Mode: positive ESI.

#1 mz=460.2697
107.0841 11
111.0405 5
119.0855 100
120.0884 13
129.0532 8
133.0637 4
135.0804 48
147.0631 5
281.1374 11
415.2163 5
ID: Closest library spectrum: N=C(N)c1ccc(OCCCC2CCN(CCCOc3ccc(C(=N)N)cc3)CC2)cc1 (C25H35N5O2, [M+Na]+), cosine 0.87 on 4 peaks; too weak to name it. Formula: undetermined. Small ions: 135.0804 C9H11O+, 119.0855 C9H11+. Eluted at 6.3 min.

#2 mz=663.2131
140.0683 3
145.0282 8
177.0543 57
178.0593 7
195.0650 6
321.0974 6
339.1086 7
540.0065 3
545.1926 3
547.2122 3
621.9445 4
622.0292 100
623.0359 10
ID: Ion formula probably C28H39O18+. Some main peaks are unassigned, so the spectrum may be mixed. Eluted at 3.6 min.

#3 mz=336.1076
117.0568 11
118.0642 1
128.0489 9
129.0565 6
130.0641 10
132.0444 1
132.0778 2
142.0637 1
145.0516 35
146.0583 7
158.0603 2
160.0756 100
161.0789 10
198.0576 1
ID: Tentatively COn1cc(CC2(O)C(=O)OC3C(O)COC32O)c2ccccc21 or a related isomer (C16H17NO7, [M+H]+). Eluted at 4.2 min.
Ranked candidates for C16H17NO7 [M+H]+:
COn1cc(CC2(O)C(=O)OC3C(O)COC32O)c2ccccc21, p=0.53
none of these, p=0.47
Peak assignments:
117.0568 = C8H7N+•
128.0489 = C9H6N+
130.0641 = C9H8N+
145.0516 = C9H7NO+•
160.0756 = C10H10NO+

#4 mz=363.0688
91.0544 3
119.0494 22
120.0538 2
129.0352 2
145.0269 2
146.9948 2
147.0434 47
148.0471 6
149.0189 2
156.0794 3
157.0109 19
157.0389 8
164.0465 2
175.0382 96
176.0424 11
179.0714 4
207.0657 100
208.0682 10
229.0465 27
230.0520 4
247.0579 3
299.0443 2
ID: [M+Na]+ of C15H16O9, probably Sinapoyl malate, COc1cc(C=CC(=O)OC(CC(=O)O)C(=O)O)cc(OC)c1O. Eluted at 3.8 min.
Ranked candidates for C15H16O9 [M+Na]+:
Sinapoyl malate, COc1cc(C=CC(=O)OC(CC(=O)O)C(=O)O)cc(OC)c1O, p=0.73
COc1cc(C=CC(=O)OC(=O)C(O)CC(=O)O)cc(OC)c1O, p=0.06
none of these, p=0.21
Peak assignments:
119.0494 = C8H7O+
147.0434 = C9H7O2+ coumaroyl acylium
157.0109 = C4H6NaO5+
175.0382 = C10H7O3+
207.0657 = C11H11O4+ (*C(=O)C=Cc1cc(OC)c(O)c(OC)c1)
229.0465 = C11H10NaO4+

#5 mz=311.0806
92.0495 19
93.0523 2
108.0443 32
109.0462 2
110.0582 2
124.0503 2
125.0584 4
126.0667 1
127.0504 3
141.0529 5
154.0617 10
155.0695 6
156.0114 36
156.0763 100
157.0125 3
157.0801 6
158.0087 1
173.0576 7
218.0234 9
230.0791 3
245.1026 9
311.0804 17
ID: [M+H]+ of C12H14N4O4S, probably Sulfadimethoxine, COc1cc(NS(=O)(=O)c2ccc(N)cc2)nc(OC)n1. Eluted at 4.3 min.
Ranked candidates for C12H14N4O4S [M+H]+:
Sulfadimethoxine, COc1cc(NS(=O)(=O)c2ccc(N)cc2)nc(OC)n1, p=0.79
sulphamoprine, COc1cc(OC)nc(NS(=O)(=O)c2ccc(N)cc2)n1, p=0.09
Sulfadoxine, COc1ncnc(NS(=O)(=O)c2ccc(N)cc2)c1OC, p=0.05
none of these, p=0.07
Peak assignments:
92.0495 = C6H6N+ (*c1ccc(N)cc1)
108.0443 = C6H6NO+
154.0617 = C6H8N3O2+ (*Nc1cc(OC)nc(OC)n1)
155.0695 = C8H11O3+
156.0114 = C6H6NO2S+ (*S(=O)(=O)c1ccc(N)cc1)
156.0763 = C6H10N3O2+ (*Nc1cc(OC)nc(OC)n1)
218.0234 = C6H8N3O4S+ (*S(=O)(=O)Nc1cc(OC)nc(OC)n1)
245.1026 = C12H13N4O2+
311.0804 = precursor

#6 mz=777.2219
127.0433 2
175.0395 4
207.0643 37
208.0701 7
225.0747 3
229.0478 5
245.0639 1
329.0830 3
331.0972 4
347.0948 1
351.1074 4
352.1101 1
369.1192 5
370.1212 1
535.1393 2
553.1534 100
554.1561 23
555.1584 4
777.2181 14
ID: Tentatively COc1cc(C=CC(=O)OC2OC(COC3OC(CO)C(O)C(O)C3O)C(OC(=O)C=Cc3cc(OC)c(O)c(OC)c3)C(O)C2O)cc(OC)c1O or a related isomer (C34H42O19, [M+Na]+). Class: Cinnamic acids and derivatives. Eluted at 4.2 min.
Ranked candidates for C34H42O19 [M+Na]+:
1,2-Disinapoylgentiobiose, COc1cc(C=CC(=O)OC2OC(COC3OC(CO)C(O)C(O)C3O)C(O)C(O)C2OC(=O)C=Cc2cc(OC)c(O)c(OC)c2)cc(OC)c1O, p=0.21
Sibiricose A4, COc1cc(C=CC(=O)OC2C(CO)OC(OC3(CO)OC(CO)C(O)C3OC(=O)C=Cc3cc(OC)c(O)c(OC)c3)C(O)C2O)cc(OC)c1O, p=0.07
COc1cc(C=CC(=O)OCC2OC(OCC3OC(OC(=O)C=Cc4cc(OC)c(O)c(OC)c4)C(O)C(O)C3O)C(O)C(O)C2O)cc(OC)c1O, p=0.06
COc1cc(C=CC(=O)OC2OC(COC3OC(CO)C(O)C(O)C3O)C(OC(=O)C=Cc3cc(OC)c(O)c(OC)c3)C(O)C2O)cc(OC)c1O, p=0.04
3',6-Disinapoylsucrose, COc1cc(C=CC(=O)OCC2OC(OC3(CO)OC(CO)C(O)C3OC(=O)C=Cc3cc(OC)c(O)c(OC)c3)C(O)C(O)C2O)cc(OC)c1O, p=0.04
none of these, p=0.58
Peak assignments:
207.0643 = C11H11O4+
229.0478 = C11H10NaO4+
331.0972 = C21H15O4+
369.1192 = C17H21O9+
777.2181 = precursor

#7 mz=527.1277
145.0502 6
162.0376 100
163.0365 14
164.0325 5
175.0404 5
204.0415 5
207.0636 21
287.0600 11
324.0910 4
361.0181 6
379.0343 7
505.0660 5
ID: Ion formula probably C23H24N2NaO11+. This ion alone may not settle the call. Eluted at 3.3 min.
Peak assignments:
145.0502 = C6H9O4+
162.0376 = C3H9NNaO5+
163.0365 = C7H8NaO3+
164.0325 = C6H7NNaO3+
204.0415 = C12H7NNaO+
207.0636 = C9H12NaO4+
361.0181 = C16H9O10+

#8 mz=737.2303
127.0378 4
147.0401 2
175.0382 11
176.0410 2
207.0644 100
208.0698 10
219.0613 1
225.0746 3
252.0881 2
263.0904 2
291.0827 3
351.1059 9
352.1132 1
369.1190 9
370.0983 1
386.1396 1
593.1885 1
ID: C34H41O18+; most likely C34H42O19 as [M+H-H2O]+. No structure assigned. Eluted at 4.5 min.
Ranked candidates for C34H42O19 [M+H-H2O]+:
1,2-Disinapoylgentiobiose, COc1cc(C=CC(=O)OC2OC(COC3OC(CO)C(O)C(O)C3O)C(O)C(O)C2OC(=O)C=Cc2cc(OC)c(O)c(OC)c2)cc(OC)c1O, p=0.06
3',6-Disinapoylsucrose, COc1cc(C=CC(=O)OCC2OC(OC3(CO)OC(CO)C(O)C3OC(=O)C=Cc3cc(OC)c(O)c(OC)c3)C(O)C(O)C2O)cc(OC)c1O, p=0.06
COc1cc(C=CC(=O)OCC2OC(CO)(OC3OC(CO)C(O)C(OC(=O)C=Cc4cc(OC)c(O)c(OC)c4)C3O)C(O)C2O)cc(OC)c1O, p=0.03
none of these, p=0.85
Peak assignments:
175.0382 = C10H7O3+
207.0644 = C11H11O4+
351.1059 = C17H19O8+
369.1190 = C17H21O9+

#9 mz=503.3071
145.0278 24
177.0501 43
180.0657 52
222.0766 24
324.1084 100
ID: Composition C22H47O12+; not identified further. This scan alone may not settle the call. Some main peaks are unassigned, so the spectrum may be mixed. Eluted at 3.7 min.

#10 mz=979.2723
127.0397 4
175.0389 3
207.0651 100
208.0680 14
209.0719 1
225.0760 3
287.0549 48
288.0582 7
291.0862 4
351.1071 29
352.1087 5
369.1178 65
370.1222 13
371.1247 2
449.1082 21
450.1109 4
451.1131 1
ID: Tentatively COc1cc(C=CC(=O)OC2C(OC3C(Oc4c(-c5ccc(O)cc5)oc5cc(OC6OC(CO)C(O)C(O)C6O)cc(O)c5c4=O)OC(CO)C(O)C3O)OC(CO)C(O)C2O)cc(OC)c1O or a related isomer (C44H50O25, [M+H]+). Class: Flavonoids. Eluted at 3.3 min.
Ranked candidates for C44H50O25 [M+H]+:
COc1cc(C=CC(=O)OC2C(OC3C(Oc4c(-c5ccc(O)cc5)oc5cc(OC6OC(CO)C(O)C(O)C6O)cc(O)c5c4=O)OC(CO)C(O)C3O)OC(CO)C(O)C2O)cc(OC)c1O, p=0.11
COc1cc(C=CC(=O)OC2C(Oc3c(-c4ccc(O)cc4)oc4cc(OC5OC(CO)C(O)C(O)C5OC5OC(CO)C(O)C(O)C5O)cc(O)c4c3=O)OC(CO)C(O)C2O)cc(OC)c1O, p=0.10
COc1cc(C=CC(=O)OCC2OC(OC3C(Oc4c(-c5ccc(O)cc5)oc5cc(OC6OC(CO)C(O)C(O)C6O)cc(O)c5c4=O)OC(CO)C(O)C3O)C(O)C(O)C2O)cc(OC)c1O, p=0.04
none of these, p=0.75
Peak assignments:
207.0651 = C11H11O4+
287.0549 = C15H11O6+
351.1071 = C17H19O8+
369.1178 = C17H21O9+
449.1082 = C21H21O11+

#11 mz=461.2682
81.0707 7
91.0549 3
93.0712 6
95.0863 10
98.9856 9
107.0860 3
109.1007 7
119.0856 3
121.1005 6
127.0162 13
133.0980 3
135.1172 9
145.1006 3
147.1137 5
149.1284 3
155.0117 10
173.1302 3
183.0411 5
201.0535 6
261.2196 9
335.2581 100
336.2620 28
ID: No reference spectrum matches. Formula: undetermined. Small ions: 135.1172 C10H15+, 121.1005 C9H13+, 109.1007 C8H13+. Eluted at 7.0 min.

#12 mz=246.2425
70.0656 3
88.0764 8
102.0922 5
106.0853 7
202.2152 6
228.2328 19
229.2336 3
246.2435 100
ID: Composition C14H32NO2+; not identified further. This scan alone may not settle the call. Eluted at 5.0 min.
Ranked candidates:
Myristic acid, CCCCCCCCCCCCCC(=O)O as [M+NH4]+, p=0.16
2-[decyl(2-hydroxyethyl)amino]ethanol, CCCCCCCCCCN(CCO)CCO as [M+H]+, p=0.04
none of these, p=0.80
Peak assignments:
70.0656 = C4H8N+
88.0764 = C4H10NO+
102.0922 = C5H12NO+
106.0853 = C4H12NO2+
228.2328 = C14H30NO+
246.2435 = precursor

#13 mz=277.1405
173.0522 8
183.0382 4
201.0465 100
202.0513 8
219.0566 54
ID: Composition C14H22NaO4+; not identified further. This ion alone may not settle the call. Some main peaks are unassigned, so the spectrum may be mixed. Eluted at 5.5 min.

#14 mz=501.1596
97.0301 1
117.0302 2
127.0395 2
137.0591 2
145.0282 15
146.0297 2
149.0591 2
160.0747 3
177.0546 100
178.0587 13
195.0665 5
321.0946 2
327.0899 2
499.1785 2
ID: C22H29O13+; most likely C22H30O14 as [M+H-H2O]+. No structure assigned. Eluted at 4.2 min.
Ranked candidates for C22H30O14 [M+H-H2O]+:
Sibiricose A5, COc1cc(C=CC(=O)OC2C(O)C(CO)OC2(CO)OC2OC(CO)C(O)C(O)C2O)ccc1O, p=0.08
Arillatose B, COc1cc(C=CC(=O)OCC2OC(OC3(CO)OC(CO)C(O)C3O)C(O)C(O)C2O)ccc1O, p=0.06
none of these, p=0.86
Peak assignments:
145.0282 = C9H5O2+
177.0546 = C10H9O3+

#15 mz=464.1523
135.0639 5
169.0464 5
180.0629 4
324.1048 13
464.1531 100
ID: C20H27NNaO10+; most likely C20H27NO10 as [M+Na]+. No structure assigned. This ion alone may not settle the call. Eluted at 3.3 min.
Peak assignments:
169.0464 = C6H10NaO4+
180.0629 = C7H11NNaO3+
324.1048 = C13H19NNaO7+
464.1531 = precursor

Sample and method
Source given for the study: food metagenome
MS platform: maXis
Study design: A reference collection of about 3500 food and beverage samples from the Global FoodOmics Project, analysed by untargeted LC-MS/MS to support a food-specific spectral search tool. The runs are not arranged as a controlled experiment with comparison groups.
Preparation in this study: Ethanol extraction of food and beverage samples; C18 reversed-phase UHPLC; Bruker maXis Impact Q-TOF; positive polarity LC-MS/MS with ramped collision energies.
Material: food and beverage
Method: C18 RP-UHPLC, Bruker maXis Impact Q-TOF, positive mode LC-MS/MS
Extract: ethanol
Study: Global Foodomics dataset 3500
